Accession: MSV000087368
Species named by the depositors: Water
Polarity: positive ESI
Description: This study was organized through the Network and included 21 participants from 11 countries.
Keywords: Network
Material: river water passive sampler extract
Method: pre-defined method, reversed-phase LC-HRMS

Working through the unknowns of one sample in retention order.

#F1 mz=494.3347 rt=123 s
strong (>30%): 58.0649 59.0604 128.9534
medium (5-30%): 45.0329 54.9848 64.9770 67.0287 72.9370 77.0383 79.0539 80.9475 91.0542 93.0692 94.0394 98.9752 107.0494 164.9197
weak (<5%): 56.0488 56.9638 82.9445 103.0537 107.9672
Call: Fragments with one fitting formula: 107.0494 C7H7O+, 91.0542 C7H7+, 79.0539 C6H7+, 77.0383 C6H5+, 67.0287 C3H3N2+, 59.0604 C2H7N2+, 58.0649 C3H8N+. Commonly read as 91.0542 (benzyl or tropylium), though other structures fit.

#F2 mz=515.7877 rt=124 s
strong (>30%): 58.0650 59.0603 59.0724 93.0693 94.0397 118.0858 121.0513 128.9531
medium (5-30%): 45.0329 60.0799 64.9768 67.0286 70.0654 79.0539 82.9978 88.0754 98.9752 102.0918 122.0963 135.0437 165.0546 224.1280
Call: Fragments with one fitting formula: 122.0963 C8H12N+, 121.0513 C5H5N4+, 102.0918 C5H12NO+, 94.0397 C4H4N3+, 88.0754 C4H10NO+, 79.0539 C6H7+, 70.0654 C4H8N+, 59.0603 C2H7N2+, 58.0650 C3H8N+.

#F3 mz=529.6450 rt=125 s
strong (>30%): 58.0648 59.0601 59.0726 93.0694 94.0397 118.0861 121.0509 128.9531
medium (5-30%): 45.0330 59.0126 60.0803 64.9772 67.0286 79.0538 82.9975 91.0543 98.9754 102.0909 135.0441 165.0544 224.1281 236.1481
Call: Fragments with one fitting formula: 121.0509 C5H5N4+, 118.0861 C5H12NO2+, 94.0397 C4H4N3+, 91.0543 C7H7+, 79.0538 C6H7+, 59.0601 C2H7N2+, 59.0126 C2H3O2+, 58.0648 C3H8N+.

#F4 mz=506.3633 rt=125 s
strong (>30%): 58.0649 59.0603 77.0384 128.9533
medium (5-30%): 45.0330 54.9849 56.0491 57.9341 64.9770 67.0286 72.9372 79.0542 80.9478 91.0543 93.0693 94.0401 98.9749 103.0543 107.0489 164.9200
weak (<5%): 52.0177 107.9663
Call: Fragments with one fitting formula: 107.0489 C7H7O+, 103.0543 C8H7+, 94.0401 C4H4N3+, 91.0543 C7H7+, 79.0542 C6H7+, 77.0384 C6H5+, 67.0286 C3H3N2+, 59.0603 C2H7N2+, 58.0649 C3H8N+, 56.0491 C3H6N+. Commonly read as 91.0543 (benzyl or tropylium), though other structures fit.

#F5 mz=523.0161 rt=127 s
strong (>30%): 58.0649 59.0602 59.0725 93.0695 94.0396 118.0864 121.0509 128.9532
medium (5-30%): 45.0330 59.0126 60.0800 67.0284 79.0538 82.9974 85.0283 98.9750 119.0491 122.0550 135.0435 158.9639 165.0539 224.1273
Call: Fragments with one fitting formula: 121.0509 C5H5N4+, 118.0864 C5H12NO2+, 93.0695 C7H9+, 85.0283 C4H5O2+, 59.0602 C2H7N2+, 59.0126 C2H3O2+, 58.0649 C3H8N+.

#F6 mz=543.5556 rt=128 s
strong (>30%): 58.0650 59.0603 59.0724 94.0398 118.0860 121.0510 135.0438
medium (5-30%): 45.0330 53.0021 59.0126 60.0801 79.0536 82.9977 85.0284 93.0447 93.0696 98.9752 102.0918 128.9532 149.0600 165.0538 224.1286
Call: Fragments with one fitting formula: 121.0510 C5H5N4+, 118.0860 C5H12NO2+, 102.0918 C5H12NO+, 94.0398 C4H4N3+, 93.0696 C7H9+, 93.0447 C5H5N2+, 85.0284 C4H5O2+, 59.0603 C2H7N2+, 59.0126 C2H3O2+, 58.0650 C3H8N+. Commonly read as 85.0284 (the acylcarnitine marker), though other structures fit.

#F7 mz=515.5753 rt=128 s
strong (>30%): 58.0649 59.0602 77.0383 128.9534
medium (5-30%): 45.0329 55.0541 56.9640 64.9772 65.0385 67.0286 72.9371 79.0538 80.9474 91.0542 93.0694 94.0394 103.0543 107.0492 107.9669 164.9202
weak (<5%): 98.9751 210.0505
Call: Fragments with one fitting formula: 107.0492 C7H7O+, 103.0543 C8H7+, 91.0542 C7H7+, 77.0383 C6H5+, 65.0385 C5H5+, 59.0602 C2H7N2+, 58.0649 C3H8N+, 55.0541 C4H7+. Commonly read as 91.0542 (benzyl or tropylium), though other structures fit.

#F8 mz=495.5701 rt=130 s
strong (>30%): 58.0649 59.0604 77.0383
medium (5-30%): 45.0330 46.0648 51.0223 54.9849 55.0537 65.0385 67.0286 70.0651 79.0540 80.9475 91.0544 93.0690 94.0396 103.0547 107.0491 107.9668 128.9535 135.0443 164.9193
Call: Fragments with one fitting formula: 107.0491 C7H7O+, 103.0547 C8H7+, 94.0396 C4H4N3+, 91.0544 C7H7+, 79.0540 C6H7+, 77.0383 C6H5+, 70.0651 C4H8N+, 65.0385 C5H5+, 59.0604 C2H7N2+, 58.0649 C3H8N+, 46.0648 C2H8N+. Commonly read as 91.0544 (benzyl or tropylium), though other structures fit.

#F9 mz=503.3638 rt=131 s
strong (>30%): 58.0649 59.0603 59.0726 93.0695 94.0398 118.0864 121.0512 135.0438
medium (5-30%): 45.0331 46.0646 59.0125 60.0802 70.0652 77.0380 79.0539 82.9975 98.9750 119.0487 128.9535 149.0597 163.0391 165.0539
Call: Fragments with one fitting formula: 121.0512 C5H5N4+, 118.0864 C5H12NO2+, 94.0398 C4H4N3+, 93.0695 C7H9+, 79.0539 C6H7+, 70.0652 C4H8N+, 59.0603 C2H7N2+, 59.0125 C2H3O2+, 58.0649 C3H8N+, 45.0331 C2H5O+.

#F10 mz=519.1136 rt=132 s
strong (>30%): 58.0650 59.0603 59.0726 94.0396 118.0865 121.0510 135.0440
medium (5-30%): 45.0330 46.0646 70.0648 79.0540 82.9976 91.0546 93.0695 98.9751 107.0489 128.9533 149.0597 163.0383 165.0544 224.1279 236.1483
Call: Fragments with one fitting formula: 121.0510 C5H5N4+, 118.0865 C5H12NO2+, 107.0489 C7H7O+, 94.0396 C4H4N3+, 91.0546 C7H7+, 79.0540 C6H7+, 70.0648 C4H8N+, 59.0603 C2H7N2+, 58.0650 C3H8N+.

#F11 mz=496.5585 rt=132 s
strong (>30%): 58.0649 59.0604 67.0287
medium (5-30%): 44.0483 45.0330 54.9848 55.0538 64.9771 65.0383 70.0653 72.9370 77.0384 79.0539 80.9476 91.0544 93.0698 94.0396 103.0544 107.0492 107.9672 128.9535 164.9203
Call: Fragments with one fitting formula: 107.0492 C7H7O+, 103.0544 C8H7+, 94.0396 C4H4N3+, 93.0698 C7H9+, 91.0544 C7H7+, 79.0539 C6H7+, 77.0384 C6H5+, 70.0653 C4H8N+, 67.0287 C3H3N2+, 65.0383 C5H5+, 59.0604 C2H7N2+, 58.0649 C3H8N+. Commonly read as 91.0544 (benzyl or tropylium), though other structures fit.

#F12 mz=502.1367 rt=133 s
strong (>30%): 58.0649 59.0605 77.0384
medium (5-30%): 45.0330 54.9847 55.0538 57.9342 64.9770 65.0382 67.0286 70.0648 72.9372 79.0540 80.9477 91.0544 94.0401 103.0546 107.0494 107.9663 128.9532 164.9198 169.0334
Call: Fragments with one fitting formula: 107.0494 C7H7O+, 103.0546 C8H7+, 94.0401 C4H4N3+, 91.0544 C7H7+, 79.0540 C6H7+, 77.0384 C6H5+, 70.0648 C4H8N+, 65.0382 C5H5+, 59.0605 C2H7N2+, 58.0649 C3H8N+. Commonly read as 91.0544 (benzyl or tropylium), though other structures fit.

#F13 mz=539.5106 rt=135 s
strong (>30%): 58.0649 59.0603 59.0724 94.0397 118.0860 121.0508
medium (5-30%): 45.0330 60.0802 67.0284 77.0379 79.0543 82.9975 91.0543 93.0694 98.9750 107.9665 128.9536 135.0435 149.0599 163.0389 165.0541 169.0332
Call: Fragments with one fitting formula: 121.0508 C5H5N4+, 118.0860 C5H12NO2+, 94.0397 C4H4N3+, 91.0543 C7H7+, 79.0543 C6H7+, 59.0603 C2H7N2+, 58.0649 C3H8N+.

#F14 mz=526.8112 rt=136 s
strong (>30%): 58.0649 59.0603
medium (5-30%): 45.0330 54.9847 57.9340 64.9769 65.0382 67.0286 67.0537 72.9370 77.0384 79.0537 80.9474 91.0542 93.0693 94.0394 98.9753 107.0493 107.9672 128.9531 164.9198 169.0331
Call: Fragments with one fitting formula: 107.0493 C7H7O+, 91.0542 C7H7+, 77.0384 C6H5+, 65.0382 C5H5+, 59.0603 C2H7N2+, 58.0649 C3H8N+. Commonly read as 91.0542 (benzyl or tropylium), though other structures fit.

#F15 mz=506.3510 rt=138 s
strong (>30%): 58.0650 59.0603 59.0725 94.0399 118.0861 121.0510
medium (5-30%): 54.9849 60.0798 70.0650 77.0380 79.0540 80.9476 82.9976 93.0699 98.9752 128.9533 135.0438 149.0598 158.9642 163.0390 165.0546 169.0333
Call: Fragments with one fitting formula: 121.0510 C5H5N4+, 118.0861 C5H12NO2+, 94.0399 C4H4N3+, 93.0699 C7H9+, 79.0540 C6H7+, 70.0650 C4H8N+, 59.0603 C2H7N2+, 58.0650 C3H8N+.

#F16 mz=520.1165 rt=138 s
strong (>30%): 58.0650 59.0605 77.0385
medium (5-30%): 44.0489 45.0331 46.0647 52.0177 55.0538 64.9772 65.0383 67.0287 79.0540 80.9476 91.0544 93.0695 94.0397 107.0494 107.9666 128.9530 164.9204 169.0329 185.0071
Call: Fragments with one fitting formula: 107.0494 C7H7O+, 94.0397 C4H4N3+, 93.0695 C7H9+, 91.0544 C7H7+, 79.0540 C6H7+, 77.0385 C6H5+, 67.0287 C3H3N2+, 65.0383 C5H5+, 59.0605 C2H7N2+, 58.0650 C3H8N+, 55.0538 C4H7+, 45.0331 C2H5O+. Commonly read as 91.0544 (benzyl or tropylium), though other structures fit. Candidate ion formulas, none certain: C26H22N3O7S+ (score 0.17, explains 77%); C20H23N3NaO12+ (score 0.11, explains 73%).

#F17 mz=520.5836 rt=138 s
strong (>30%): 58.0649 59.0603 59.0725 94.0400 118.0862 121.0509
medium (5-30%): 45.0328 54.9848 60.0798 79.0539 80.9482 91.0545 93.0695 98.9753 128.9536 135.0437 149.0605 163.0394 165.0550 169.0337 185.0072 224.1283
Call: Fragments with one fitting formula: 121.0509 C5H5N4+, 118.0862 C5H12NO2+, 94.0400 C4H4N3+, 93.0695 C7H9+, 91.0545 C7H7+, 79.0539 C6H7+, 59.0603 C2H7N2+, 58.0649 C3H8N+.

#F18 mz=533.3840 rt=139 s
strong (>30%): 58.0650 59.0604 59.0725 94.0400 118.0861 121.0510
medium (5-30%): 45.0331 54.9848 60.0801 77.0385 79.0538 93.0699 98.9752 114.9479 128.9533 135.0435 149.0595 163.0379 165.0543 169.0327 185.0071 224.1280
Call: Fragments with one fitting formula: 121.0510 C5H5N4+, 118.0861 C5H12NO2+, 94.0400 C4H4N3+, 93.0699 C7H9+, 79.0538 C6H7+, 77.0385 C6H5+, 59.0604 C2H7N2+, 58.0650 C3H8N+, 45.0331 C2H5O+.

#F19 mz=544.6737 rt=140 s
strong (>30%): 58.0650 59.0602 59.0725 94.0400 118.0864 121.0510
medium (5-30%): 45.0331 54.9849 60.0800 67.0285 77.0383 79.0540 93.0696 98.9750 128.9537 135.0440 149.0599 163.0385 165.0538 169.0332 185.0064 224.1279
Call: Fragments with one fitting formula: 121.0510 C5H5N4+, 118.0864 C5H12NO2+, 94.0400 C4H4N3+, 93.0696 C7H9+, 79.0540 C6H7+, 77.0383 C6H5+, 59.0602 C2H7N2+, 58.0650 C3H8N+, 45.0331 C2H5O+.

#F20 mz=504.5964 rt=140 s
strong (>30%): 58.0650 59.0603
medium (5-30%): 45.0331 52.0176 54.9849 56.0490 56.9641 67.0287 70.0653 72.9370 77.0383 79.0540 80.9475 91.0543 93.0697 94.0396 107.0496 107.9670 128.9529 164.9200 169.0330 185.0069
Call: Fragments with one fitting formula: 107.0496 C7H7O+, 94.0396 C4H4N3+, 93.0697 C7H9+, 91.0543 C7H7+, 79.0540 C6H7+, 77.0383 C6H5+, 70.0653 C4H8N+, 67.0287 C3H3N2+, 59.0603 C2H7N2+, 58.0650 C3H8N+, 45.0331 C2H5O+. Commonly read as 91.0543 (benzyl or tropylium), though other structures fit.

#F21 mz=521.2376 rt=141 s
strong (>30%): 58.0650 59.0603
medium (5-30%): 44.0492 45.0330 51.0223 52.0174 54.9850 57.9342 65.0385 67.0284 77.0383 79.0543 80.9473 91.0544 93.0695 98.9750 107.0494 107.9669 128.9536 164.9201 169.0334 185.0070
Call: Fragments with one fitting formula: 107.0494 C7H7O+, 93.0695 C7H9+, 91.0544 C7H7+, 79.0543 C6H7+, 77.0383 C6H5+, 65.0385 C5H5+, 59.0603 C2H7N2+, 58.0650 C3H8N+, 44.0492 C2H6N+. Commonly read as 91.0544 (benzyl or tropylium), though other structures fit.

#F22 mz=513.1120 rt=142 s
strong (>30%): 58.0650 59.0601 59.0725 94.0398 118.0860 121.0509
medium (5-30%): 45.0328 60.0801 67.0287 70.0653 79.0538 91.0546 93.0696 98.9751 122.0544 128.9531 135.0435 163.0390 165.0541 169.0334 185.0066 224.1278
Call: Fragments with one fitting formula: 121.0509 C5H5N4+, 118.0860 C5H12NO2+, 94.0398 C4H4N3+, 93.0696 C7H9+, 91.0546 C7H7+, 70.0653 C4H8N+, 67.0287 C3H3N2+, 59.0601 C2H7N2+, 58.0650 C3H8N+.
